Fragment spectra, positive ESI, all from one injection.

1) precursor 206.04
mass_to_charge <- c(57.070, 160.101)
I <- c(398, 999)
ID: Reads as inorganic or metal-containing ion. A better scan would help confirm this. Confidence 0.78. Retention time: 12.3 min.

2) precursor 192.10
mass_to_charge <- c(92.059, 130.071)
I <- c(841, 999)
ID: Reads as inorganic or metal-containing ion. A better scan would help confirm this. Confidence 0.78. Retention time: 12.3 min.

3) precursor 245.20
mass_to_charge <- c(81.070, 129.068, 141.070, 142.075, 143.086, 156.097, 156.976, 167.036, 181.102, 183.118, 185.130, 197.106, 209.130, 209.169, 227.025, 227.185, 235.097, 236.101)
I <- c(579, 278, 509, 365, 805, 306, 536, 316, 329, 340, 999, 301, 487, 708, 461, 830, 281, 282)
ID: Fragments with one fitting formula: 143.086 C11H11+, 81.070 C6H9+. Retention time: 12.3 min.

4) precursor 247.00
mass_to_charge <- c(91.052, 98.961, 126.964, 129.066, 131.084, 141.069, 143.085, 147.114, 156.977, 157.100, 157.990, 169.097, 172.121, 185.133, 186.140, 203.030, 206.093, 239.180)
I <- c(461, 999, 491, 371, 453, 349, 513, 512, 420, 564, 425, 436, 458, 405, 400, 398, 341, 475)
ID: No annotation. Retention time: 12.3 min.

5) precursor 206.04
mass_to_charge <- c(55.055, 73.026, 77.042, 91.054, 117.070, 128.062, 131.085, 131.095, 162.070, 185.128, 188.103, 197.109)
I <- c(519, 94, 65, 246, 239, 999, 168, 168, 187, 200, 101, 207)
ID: Reads as inorganic or metal-containing ion. A better scan would help confirm this. Confidence 0.78. Retention time: 12.4 min.

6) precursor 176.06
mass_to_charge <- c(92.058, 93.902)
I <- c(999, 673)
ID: Reads as inorganic or metal-containing ion. A better scan would help confirm this. Confidence 0.78. Retention time: 12.4 min.

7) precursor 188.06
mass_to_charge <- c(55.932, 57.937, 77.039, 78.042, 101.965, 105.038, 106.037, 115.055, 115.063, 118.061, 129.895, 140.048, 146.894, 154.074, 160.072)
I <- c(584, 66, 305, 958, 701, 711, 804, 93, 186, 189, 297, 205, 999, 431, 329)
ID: Reads as inorganic or metal-containing ion. A better scan would help confirm this. Confidence 0.78. Retention time: 12.4 min.

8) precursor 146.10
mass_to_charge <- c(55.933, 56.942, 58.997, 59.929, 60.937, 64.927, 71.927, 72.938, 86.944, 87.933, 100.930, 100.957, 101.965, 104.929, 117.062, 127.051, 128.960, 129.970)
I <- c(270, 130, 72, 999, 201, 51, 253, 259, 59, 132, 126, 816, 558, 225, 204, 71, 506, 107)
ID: Reads as inorganic or metal-containing ion. Confidence 0.80. Retention time: 12.4 min.

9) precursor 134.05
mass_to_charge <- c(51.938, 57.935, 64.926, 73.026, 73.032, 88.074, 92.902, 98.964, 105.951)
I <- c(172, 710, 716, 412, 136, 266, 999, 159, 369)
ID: Reads as inorganic or metal-containing ion. Confidence 0.80. Retention time: 12.5 min.

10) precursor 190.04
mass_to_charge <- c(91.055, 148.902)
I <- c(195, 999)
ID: Reads as inorganic or metal-containing ion. A better scan would help confirm this. Confidence 0.78. Retention time: 12.5 min.

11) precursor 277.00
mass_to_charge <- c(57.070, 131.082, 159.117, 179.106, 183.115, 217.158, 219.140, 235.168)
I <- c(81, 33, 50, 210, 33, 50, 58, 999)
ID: Fragments with one fitting formula: 57.070 C4H9+. Retention time: 12.5 min.

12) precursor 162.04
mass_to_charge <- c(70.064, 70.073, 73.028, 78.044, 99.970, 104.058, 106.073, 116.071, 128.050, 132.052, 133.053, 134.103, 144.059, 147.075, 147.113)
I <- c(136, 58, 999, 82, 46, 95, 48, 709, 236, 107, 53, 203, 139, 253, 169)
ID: Fragments with one fitting formula: 73.028 C3H5O2+. Retention time: 12.6 min.

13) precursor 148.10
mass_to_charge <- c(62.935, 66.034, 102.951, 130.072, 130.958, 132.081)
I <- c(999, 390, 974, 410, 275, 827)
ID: Reads as inorganic or metal-containing ion. A better scan would help confirm this. Confidence 0.78. Retention time: 12.6 min.

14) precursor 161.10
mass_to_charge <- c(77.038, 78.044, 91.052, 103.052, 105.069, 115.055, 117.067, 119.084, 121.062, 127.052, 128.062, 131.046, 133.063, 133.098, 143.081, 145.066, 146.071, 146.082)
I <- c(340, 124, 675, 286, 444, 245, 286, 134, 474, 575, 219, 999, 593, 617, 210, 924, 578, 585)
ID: Reads as inorganic or metal-containing ion. A better scan would help confirm this. Confidence 0.78. Retention time: 12.6 min.

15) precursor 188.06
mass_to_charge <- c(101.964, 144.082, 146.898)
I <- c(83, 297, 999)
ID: Reads as inorganic or metal-containing ion. A better scan would help confirm this. Confidence 0.78. Retention time: 12.6 min.

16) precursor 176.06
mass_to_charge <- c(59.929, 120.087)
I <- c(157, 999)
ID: Reads as inorganic or metal-containing ion. A better scan would help confirm this. Confidence 0.78. Retention time: 12.7 min.

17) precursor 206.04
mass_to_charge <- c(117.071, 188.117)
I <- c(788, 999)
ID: Reads as inorganic or metal-containing ion. A better scan would help confirm this. Confidence 0.78. Retention time: 12.7 min.

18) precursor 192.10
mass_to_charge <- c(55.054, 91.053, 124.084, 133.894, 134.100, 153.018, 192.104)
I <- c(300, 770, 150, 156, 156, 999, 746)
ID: Reads as inorganic or metal-containing ion. A better scan would help confirm this. Confidence 0.78. Retention time: 12.7 min.

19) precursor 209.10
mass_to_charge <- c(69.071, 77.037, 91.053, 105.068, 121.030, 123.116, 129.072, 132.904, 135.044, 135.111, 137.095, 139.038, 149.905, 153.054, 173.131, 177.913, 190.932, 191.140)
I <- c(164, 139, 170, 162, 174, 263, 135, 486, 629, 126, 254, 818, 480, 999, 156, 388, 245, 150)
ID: Reads as inorganic or metal-containing ion. A better scan would help confirm this. Confidence 0.78. Retention time: 12.7 min.

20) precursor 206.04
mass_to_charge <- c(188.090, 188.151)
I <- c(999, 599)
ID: Reads as inorganic or metal-containing ion. A better scan would help confirm this. Confidence 0.78. Retention time: 12.7 min.

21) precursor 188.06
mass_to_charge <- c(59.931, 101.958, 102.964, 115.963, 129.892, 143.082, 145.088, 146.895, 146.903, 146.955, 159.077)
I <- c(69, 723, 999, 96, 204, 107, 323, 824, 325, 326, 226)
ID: Reads as inorganic or metal-containing ion. Confidence 0.80. Retention time: 12.8 min.

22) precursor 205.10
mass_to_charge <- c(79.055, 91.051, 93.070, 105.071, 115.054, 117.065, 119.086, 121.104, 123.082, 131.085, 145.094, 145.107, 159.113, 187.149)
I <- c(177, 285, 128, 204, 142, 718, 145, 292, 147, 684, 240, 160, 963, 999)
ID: Fragments with one fitting formula: 159.113 C7H15N2O2+, 117.065 C4H9N2O2+. Retention time: 12.8 min.

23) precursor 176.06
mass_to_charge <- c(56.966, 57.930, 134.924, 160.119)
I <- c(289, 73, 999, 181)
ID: Reads as inorganic or metal-containing ion. A better scan would help confirm this. Confidence 0.78. Retention time: 12.9 min.

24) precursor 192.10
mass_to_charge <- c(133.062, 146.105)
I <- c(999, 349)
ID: Reads as inorganic or metal-containing ion. A better scan would help confirm this. Confidence 0.78. Retention time: 12.9 min.

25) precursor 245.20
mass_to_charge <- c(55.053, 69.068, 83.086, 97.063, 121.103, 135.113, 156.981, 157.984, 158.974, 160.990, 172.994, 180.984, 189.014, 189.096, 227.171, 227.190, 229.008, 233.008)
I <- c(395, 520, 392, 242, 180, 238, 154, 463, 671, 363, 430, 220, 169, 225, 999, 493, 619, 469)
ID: Reads as inorganic or metal-containing ion. A better scan would help confirm this. Confidence 0.78. Retention time: 12.9 min.

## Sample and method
Source: Mus musculus
Acquired on: ABI Sciex 5600 TripleTOF
Sample: genotype: wild type; material: serum; treatment: none (chow diet); chromatography: Reversed phase; ACQUITY UPLC BEH C18 (100 x 2.1mm,1.7um)
Dataset: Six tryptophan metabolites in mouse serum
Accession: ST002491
